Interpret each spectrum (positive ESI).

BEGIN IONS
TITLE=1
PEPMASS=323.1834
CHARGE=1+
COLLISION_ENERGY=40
69.0705 81 C5H9+
81.0705 131 C6H9+
83.0498 52 C5H7O+
83.0861 48 C6H11+
93.0705 71 C7H9+
95.0861 116 C7H11+
105.0704 42 C8H9+
107.0860 61 C8H11+
109.0651 96 C7H9O+
109.1015 90 C8H13+
111.0809 80 C7H11O+
121.1013 65 C9H13+
123.1171 65 C9H15+
163.1118 205 C11H15O+ loss of C5H13NaO4
217.8777 55
291.1584 99 C15H24NaO4+ loss of CH4O
305.2477 100
323.1834 999 C16H28NaO5+ precursor
END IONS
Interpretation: Best ion formula, uncertain: C16H28NaO5+. Another ion of the same compound would help confirm this. The spectrum may be mixed. RT 6.1 min.

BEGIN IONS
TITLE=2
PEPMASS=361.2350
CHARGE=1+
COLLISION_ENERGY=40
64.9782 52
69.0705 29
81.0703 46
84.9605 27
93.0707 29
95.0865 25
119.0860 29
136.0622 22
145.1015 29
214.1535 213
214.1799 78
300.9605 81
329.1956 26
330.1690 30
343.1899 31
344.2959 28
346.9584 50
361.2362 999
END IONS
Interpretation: The ion is C20H34NaO4+. Another ion of the same compound would help confirm this. The spectrum may be mixed. RT 6.1 min.

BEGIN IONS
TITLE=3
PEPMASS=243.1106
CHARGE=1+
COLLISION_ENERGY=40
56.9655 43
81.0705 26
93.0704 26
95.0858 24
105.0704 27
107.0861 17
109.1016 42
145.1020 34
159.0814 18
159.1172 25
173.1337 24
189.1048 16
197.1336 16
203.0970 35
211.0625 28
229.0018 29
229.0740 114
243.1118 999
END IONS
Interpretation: The ion is C12H16N2NaO2+. Another ion of the same compound would help confirm this. The spectrum may be mixed. RT 6.1 min.

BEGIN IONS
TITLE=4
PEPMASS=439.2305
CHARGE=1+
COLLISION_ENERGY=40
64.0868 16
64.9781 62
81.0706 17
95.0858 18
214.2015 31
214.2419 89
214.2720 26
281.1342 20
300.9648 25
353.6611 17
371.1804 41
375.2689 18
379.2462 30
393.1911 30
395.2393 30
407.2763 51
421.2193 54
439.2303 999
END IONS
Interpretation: Best ion formula, uncertain: C21H36NaO8+. A better scan would help confirm this. The spectrum may be mixed. RT 6.1 min.

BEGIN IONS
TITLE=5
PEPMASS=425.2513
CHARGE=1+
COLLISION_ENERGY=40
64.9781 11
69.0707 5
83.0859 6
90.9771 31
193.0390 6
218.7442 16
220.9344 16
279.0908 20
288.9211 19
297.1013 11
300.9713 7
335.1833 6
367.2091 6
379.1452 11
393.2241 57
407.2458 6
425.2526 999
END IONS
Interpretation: Best ion formula, uncertain: C21H38NaO7+. RT 6.1 min.

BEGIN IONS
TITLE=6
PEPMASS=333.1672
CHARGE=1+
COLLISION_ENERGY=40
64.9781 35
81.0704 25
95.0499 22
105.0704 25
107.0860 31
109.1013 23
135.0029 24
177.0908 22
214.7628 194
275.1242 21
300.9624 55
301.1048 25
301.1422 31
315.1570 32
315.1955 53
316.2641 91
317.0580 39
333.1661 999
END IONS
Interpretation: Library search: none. No formula scored well. Small ions: 109.1013 C8H13+, 107.0860 C8H11+, 105.0704 C8H9+, 95.0499 C6H7O+, 81.0704 C6H9+. The spectrum may be mixed. RT 6.1 min.

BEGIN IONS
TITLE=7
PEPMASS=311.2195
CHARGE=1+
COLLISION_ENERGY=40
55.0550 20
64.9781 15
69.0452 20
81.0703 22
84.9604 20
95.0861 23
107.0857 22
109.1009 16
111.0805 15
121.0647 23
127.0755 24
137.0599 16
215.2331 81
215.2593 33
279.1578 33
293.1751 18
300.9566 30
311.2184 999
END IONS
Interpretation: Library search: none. No formula scored well. Small ions: 109.1009 C8H13+, 107.0857 C8H11+, 95.0861 C7H11+, 81.0703 C6H9+, 69.0452 C3H5N2+, 55.0550 C4H7+. The spectrum may be mixed. RT 6.1 min.

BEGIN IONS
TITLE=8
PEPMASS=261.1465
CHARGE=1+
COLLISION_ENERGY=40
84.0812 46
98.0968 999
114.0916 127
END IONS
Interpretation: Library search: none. No formula scored well. Small ions: 114.0916 C6H12NO+, 98.0968 C6H12N+. The spectrum may be mixed. RT 6.1 min.

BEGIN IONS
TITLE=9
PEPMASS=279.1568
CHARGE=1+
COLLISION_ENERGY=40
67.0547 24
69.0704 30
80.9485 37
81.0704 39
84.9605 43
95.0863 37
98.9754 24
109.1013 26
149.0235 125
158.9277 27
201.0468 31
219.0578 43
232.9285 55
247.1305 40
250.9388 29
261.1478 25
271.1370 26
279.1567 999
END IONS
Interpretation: Best ion formula, uncertain: C14H24NaO4+. This spectrum alone may not be enough to confirm it. The spectrum may be mixed. RT 6.1 min.

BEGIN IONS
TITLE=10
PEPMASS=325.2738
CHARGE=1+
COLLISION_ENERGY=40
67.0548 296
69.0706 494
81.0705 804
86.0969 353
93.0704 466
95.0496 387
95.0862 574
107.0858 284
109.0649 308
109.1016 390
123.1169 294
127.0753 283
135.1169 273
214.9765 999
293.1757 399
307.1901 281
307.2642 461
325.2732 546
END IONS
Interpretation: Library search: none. No formula scored well. Precursor loses H2O to 307.2642. Small ions: 135.1169 C10H15+, 123.1169 C9H15+, 109.1016 C8H13+, 107.0858 C8H11+, 95.0862 C7H11+, 95.0496 C6H7O+, 93.0704 C7H9+, 86.0969 C5H12N+, 81.0705 C6H9+, 69.0706 C5H9+, 67.0548 C5H7+. Often a marker: 86.0969 (leucine or isoleucine immonium); isomers are possible. The spectrum may be mixed. RT 6.1 min.

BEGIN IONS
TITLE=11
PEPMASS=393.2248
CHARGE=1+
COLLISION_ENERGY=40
64.9780 11
70.0655 7
72.0814 20
93.0704 6 C7H9+
177.0552 9 C10H9O3+
201.0552 7
203.0527 79 C6H12NaO6+ loss of C14H22
213.1257 17 C13H18NaO+ loss of C7H16O5
215.1067 22 C14H15O2+ loss of C6H19NaO4
257.1168 6
275.1273 12 C14H20NaO4+ loss of C6H14O2
300.9655 11
333.2025 6
357.2521 15
361.2015 7
375.2134 37
375.2637 20
393.2281 999 C20H34NaO6+ precursor
END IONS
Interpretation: Best ion formula, uncertain: C20H34NaO6+. RT 6.1 min.

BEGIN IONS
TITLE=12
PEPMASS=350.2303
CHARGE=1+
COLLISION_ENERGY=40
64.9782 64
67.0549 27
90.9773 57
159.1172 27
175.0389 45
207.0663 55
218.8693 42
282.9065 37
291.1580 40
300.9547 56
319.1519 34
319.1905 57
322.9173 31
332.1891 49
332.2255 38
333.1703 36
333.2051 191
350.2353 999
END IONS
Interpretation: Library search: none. No formula scored well. Precursor loses NH3 to 333.2051. Small ions: 67.0549 C5H7+. The spectrum may be mixed. RT 6.1 min.

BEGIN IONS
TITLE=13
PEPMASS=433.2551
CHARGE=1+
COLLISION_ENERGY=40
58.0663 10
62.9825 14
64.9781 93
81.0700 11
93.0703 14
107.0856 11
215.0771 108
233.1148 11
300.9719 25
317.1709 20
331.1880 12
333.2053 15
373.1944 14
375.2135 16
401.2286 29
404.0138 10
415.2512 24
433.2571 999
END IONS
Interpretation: Best ion formula, uncertain: C23H38NaO6+. The spectrum may be mixed. RT 6.1 min.

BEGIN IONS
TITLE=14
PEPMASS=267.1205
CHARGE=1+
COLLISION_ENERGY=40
71.0498 67 C4H7O+ loss of C8H13NaO4
83.0497 83 C5H7O+ loss of C7H13NaO4
101.0599 54 C5H9O2+ loss of C7H11NaO3
107.0493 767 C7H7O+ loss of C5H13NaO4
136.0617 36
159.0807 39 C11H11O+ loss of CH9NaO4
214.2402 101
235.1307 48
249.1471 54
267.1213 999 C12H20NaO5+ precursor
END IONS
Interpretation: Likely formula C12H20O5 ([M+Na]+, ion C12H20NaO5+). A better scan would help confirm this. The spectrum may be mixed. RT 6.1 min.

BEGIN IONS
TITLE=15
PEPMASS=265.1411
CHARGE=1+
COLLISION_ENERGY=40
55.0550 36 C4H7+
69.0706 42 C5H9+ loss of C8H13NaO4
81.0706 44 C6H9+ loss of C7H13NaO4
83.0858 28 C6H11+ loss of C7H11NaO4
84.9602 36
93.0701 38 C7H9+ loss of C6H13NaO4
95.0858 52 C7H11+ loss of C6H11NaO4
98.9755 30
107.0857 35 C8H11+ loss of C5H11NaO4
109.1013 26 C8H13+ loss of C5H9NaO4
119.0853 26 C9H11+ loss of C4H11NaO4
121.1009 28 C9H13+ loss of C4H9NaO4
122.0716 64
145.1007 27 C11H13+ loss of C2H9NaO4
217.1443 72 C11H21O4+ loss of C2HNa
237.0290 36
247.1322 33 C13H20NaO3+ loss of H2O
265.1411 999 C13H22NaO4+ precursor
END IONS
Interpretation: Likely formula C13H22O4 ([M+Na]+, ion C13H22NaO4+). A better scan would help confirm this. The spectrum may be mixed. RT 6.1 min.

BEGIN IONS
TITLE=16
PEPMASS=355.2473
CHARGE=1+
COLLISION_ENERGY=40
64.9778 115
73.0471 122
81.0701 135 C6H9+
91.0574 119
93.0701 101 C7H9+
95.0491 134 C6H7O+
95.0857 143 C7H11+
107.0854 101 C8H11+
109.0645 125 C7H9O+
109.1011 97 C8H13+
121.1013 177 C9H13+
127.0752 184 C7H11O2+
285.0081 106
300.9489 213
319.2246 136
323.1830 107
337.2360 165
355.2474 999 C20H35O5+ precursor
END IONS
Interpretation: The ion is C20H35O5+. The spectrum may be mixed. RT 6.1 min.

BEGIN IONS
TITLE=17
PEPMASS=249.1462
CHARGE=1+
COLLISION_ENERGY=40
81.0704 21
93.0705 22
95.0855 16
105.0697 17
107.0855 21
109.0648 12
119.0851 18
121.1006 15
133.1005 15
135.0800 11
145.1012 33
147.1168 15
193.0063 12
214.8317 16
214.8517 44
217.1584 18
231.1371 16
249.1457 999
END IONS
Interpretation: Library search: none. No formula scored well. Precursor loses H2O to 231.1371. Small ions: 107.0855 C8H11+, 95.0855 C7H11+, 93.0705 C7H9+, 81.0704 C6H9+. RT 6.1 min.

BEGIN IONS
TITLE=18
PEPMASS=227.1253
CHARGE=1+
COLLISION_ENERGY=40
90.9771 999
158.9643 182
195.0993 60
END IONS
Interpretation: Best ion formula, uncertain: C10H20NaO4+. A better scan would help confirm this. Some main peaks are unassigned, so the spectrum may be mixed. The spectrum may be mixed. RT 6.1 min.

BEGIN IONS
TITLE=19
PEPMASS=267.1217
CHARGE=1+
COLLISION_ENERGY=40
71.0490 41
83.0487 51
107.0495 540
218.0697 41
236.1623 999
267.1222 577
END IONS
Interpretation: The ion is C14H19O5+. A better scan would help confirm this. The spectrum may be mixed. RT 6.1 min.

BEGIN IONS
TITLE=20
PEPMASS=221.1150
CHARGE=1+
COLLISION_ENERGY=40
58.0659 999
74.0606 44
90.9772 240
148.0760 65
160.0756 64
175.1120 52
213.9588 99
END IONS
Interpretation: Best ion formula, uncertain: C11H18NaO3+. Another ion of the same compound would help confirm this. The spectrum may be mixed. RT 6.1 min.

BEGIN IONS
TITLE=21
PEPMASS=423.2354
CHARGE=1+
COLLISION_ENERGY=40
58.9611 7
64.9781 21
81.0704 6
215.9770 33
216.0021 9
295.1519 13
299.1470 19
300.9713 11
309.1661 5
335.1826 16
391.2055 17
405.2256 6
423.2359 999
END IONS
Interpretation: Best ion formula, uncertain: C21H36NaO7+. Another ion of the same compound would help confirm this. RT 6.1 min.

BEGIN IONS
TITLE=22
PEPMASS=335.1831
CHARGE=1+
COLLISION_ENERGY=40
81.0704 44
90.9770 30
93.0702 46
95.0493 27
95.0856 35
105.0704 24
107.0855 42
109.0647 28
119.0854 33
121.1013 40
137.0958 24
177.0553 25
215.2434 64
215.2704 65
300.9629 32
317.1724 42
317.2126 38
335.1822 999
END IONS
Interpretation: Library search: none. No formula scored well. Precursor loses H2O to 317.1724. Small ions: 121.1013 C9H13+, 119.0854 C9H11+, 107.0855 C8H11+, 105.0704 C8H9+, 95.0856 C7H11+, 95.0493 C6H7O+, 93.0702 C7H9+, 81.0704 C6H9+. The spectrum may be mixed. RT 6.1 min.

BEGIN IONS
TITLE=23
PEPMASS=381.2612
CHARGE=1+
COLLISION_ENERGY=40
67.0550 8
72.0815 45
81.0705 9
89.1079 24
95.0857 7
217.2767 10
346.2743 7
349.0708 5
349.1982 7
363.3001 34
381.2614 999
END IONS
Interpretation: Best ion formula, uncertain: C20H38NaO5+. A better scan would help confirm this. RT 6.1 min.

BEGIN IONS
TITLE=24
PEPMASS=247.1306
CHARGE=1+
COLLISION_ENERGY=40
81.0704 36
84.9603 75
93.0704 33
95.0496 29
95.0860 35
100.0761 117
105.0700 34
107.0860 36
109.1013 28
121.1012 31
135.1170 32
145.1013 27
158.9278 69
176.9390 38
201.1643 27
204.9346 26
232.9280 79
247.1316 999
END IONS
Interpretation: Likely formula C13H20O3 ([M+Na]+, ion C13H20NaO3+). RT 6.1 min.

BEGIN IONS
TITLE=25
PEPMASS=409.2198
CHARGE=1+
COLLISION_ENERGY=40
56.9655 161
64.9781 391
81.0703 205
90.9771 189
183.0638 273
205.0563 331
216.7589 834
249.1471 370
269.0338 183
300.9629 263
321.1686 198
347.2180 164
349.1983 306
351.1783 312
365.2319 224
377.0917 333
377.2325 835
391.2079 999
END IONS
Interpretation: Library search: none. No formula scored well. Precursor loses CO2 to 365.2319, C2H4O2 to 349.1983. Small ions: 81.0703 C6H9+. RT 6.1 min.

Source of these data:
Sample origin: Triticum aestivum
MS platform: Thermo Q Exactive HF-X Orbitrap
Extract: 80% methanol
Material: grain
Strain: Zhengmai 7698
Method: positive polarity, C18
Run details: sample source: wheat grains; cultivar: ZM7698
Project: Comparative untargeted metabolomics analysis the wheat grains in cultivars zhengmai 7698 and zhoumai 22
